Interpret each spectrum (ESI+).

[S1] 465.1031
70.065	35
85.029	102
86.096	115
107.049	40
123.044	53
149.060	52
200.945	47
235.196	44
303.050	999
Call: Losses from the precursor: C6H10O5 to 303.050. Low-mass fragments fit 123.044 C7H7O2+, 86.096 C5H12N+. No confident formula. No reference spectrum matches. Eluted at 3.1 min.

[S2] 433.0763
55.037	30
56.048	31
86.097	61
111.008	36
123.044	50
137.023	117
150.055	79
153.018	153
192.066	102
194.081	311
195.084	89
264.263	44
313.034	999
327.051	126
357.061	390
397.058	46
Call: Low-mass fragments fit 86.097 C5H12N+. Candidate ion formulas, none certain: C17H19N2NaO8P+ (81% of fragment height). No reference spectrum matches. Eluted at 3.1 min.

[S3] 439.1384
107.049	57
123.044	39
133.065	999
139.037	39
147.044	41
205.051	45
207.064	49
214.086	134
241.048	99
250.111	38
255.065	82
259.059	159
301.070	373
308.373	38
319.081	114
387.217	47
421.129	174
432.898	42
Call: Losses from the precursor: H2O to 421.129. Low-mass fragments fit 107.049 C7H7O+. No confident formula. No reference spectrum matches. Eluted at 3.1 min.

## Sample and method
Source given for the study: environmental samples
Mass spectrometer: Q Exactive
Method: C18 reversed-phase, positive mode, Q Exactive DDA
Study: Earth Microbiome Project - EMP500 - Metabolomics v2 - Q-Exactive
